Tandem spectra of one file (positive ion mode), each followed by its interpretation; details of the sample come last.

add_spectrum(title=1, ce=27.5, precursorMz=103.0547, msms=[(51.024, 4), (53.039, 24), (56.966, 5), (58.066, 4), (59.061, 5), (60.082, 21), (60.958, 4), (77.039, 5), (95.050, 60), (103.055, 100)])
Small ions: 77.039 C6H5+. No formula scored well. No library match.

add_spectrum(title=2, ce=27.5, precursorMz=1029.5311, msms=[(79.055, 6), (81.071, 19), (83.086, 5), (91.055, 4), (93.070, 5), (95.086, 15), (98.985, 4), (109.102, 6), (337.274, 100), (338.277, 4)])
Small ions: 109.102 C8H13+, 95.086 C7H11+, 93.070 C7H9+, 83.086 C6H11+, 81.071 C6H9+, 79.055 C6H7+. No formula scored well. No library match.

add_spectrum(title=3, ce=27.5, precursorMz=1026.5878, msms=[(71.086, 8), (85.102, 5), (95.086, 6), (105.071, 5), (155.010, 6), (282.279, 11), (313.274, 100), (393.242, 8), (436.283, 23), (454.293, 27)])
Small ions: 105.071 C8H9+, 95.086 C7H11+, 85.102 C6H13+. No formula scored well. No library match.

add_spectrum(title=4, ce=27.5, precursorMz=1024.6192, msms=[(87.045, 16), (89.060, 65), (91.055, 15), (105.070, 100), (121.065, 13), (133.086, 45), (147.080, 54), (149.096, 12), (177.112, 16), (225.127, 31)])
Small ions: 133.086 C6H13O3+, 121.065 C8H9O+, 105.070 C8H9+, 91.055 C7H7+, 89.060 C4H9O2+, 87.045 C4H7O2+. Often a marker: 133.086 (polyethylene glycol unit), 89.060 (polyethylene glycol unit); isomers are possible. No formula scored well. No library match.

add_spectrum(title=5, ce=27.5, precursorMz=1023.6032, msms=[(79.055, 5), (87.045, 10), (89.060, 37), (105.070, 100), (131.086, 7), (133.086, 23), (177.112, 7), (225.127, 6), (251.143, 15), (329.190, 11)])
Small ions: 133.086 C6H13O3+, 131.086 C10H11+, 105.070 C8H9+, 89.060 C4H9O2+, 87.045 C4H7O2+, 79.055 C6H7+. Often a marker: 133.086 (polyethylene glycol unit), 89.060 (polyethylene glycol unit); isomers are possible. No formula scored well. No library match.

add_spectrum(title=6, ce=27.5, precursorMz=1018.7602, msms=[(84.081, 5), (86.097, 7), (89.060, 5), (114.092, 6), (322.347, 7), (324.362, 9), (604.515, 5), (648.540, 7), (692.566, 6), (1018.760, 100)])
Small ions: 114.092 C6H12NO+, 89.060 C4H9O2+, 86.097 C5H12N+, 84.081 C5H10N+. Often a marker: 89.060 (polyethylene glycol unit), 86.097 (leucine or isoleucine immonium), 84.081 (lysine or pipecolate immonium); isomers are possible. No formula scored well. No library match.

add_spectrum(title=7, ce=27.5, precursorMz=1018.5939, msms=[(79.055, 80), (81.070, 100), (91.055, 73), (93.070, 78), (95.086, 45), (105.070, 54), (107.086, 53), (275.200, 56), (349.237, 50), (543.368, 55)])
Tentative composition C51H88NO19+.
Fragment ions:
79.055 = C6H7+
81.070 = C6H9+
91.055 = C7H7+
93.070 = C7H9+
95.086 = C7H11+
105.070 = C8H9+
107.086 = C8H11+
275.200 = C18H27O2+

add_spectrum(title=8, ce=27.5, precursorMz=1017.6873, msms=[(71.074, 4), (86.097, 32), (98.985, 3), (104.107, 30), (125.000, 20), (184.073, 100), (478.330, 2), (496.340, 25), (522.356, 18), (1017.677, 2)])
Small ions: 104.107 C5H14NO+, 86.097 C5H12N+. Often a marker: 104.107 (choline); isomers are possible. No formula scored well. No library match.

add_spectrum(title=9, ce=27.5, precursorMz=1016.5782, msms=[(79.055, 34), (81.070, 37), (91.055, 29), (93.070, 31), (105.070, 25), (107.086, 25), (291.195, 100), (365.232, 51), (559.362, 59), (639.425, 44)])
Tentative composition C51H86NO19+.
Fragment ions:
79.055 = C6H7+
81.070 = C6H9+
91.055 = C7H7+
93.070 = C7H9+
105.070 = C8H9+
107.086 = C8H11+

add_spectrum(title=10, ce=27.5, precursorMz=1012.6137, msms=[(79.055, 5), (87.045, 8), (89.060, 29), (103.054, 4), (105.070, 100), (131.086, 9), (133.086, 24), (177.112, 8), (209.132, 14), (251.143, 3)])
Small ions: 133.086 C6H13O3+, 131.086 C10H11+, 105.070 C8H9+, 89.060 C4H9O2+, 87.045 C4H7O2+, 79.055 C6H7+. Often a marker: 133.086 (polyethylene glycol unit), 89.060 (polyethylene glycol unit); isomers are possible. No formula scored well. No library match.

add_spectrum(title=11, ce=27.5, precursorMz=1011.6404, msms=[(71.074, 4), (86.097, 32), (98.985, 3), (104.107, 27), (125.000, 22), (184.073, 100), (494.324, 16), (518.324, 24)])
Small ions: 104.107 C5H14NO+, 86.097 C5H12N+. Often a marker: 104.107 (choline); isomers are possible. No formula scored well. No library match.

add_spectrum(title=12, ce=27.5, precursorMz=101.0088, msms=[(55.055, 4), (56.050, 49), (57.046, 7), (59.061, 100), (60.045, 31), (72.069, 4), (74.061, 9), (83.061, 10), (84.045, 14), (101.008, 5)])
No formula scored well. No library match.

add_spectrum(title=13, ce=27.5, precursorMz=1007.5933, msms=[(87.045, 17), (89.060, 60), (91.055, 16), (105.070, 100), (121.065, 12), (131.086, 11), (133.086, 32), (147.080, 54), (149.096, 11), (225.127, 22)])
Small ions: 149.096 C10H13O+, 147.080 C10H11O+, 133.086 C6H13O3+, 131.086 C10H11+, 121.065 C8H9O+, 105.070 C8H9+, 91.055 C7H7+, 89.060 C4H9O2+, 87.045 C4H7O2+. Often a marker: 133.086 (polyethylene glycol unit), 91.055 (benzyl or tropylium), 89.060 (polyethylene glycol unit); isomers are possible. No formula scored well. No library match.

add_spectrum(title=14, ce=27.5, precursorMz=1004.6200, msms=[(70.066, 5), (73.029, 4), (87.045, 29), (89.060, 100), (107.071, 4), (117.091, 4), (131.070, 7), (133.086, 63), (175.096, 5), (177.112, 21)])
Likely OCCOCCOCCOCCOCCOCCOCCOCCOCCOCCOCCOCCOCCOCCOCCOCCOCCOCCOCCOCCOCCOCCO (C44H90O23, [M+NH4]+).
Candidates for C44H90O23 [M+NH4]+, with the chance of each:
0.75 OCCOCCOCCOCCOCCOCCOCCOCCOCCOCCOCCOCCOCCOCCOCCOCCOCCOCCOCCOCCOCCOCCO
0.25 not listed
Fragment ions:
87.045 = C4H7O2+
89.060 = C4H9O2+
107.071 = C4H11O3+
131.070 = C6H11O3+
133.086 = C6H13O3+
175.096 = C8H15O4+
177.112 = C8H17O4+

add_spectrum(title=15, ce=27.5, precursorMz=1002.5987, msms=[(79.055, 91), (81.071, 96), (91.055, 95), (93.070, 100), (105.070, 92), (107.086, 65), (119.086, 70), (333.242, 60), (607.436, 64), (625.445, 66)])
Tentative composition C51H88NO18+.
Fragment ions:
79.055 = C6H7+
81.071 = C6H9+
91.055 = C7H7+
93.070 = C7H9+
105.070 = C8H9+
107.086 = C8H11+
119.086 = C9H11+

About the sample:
Organism listed for the study: Cucurbita moschata
Instrument: Q Exactive
Title: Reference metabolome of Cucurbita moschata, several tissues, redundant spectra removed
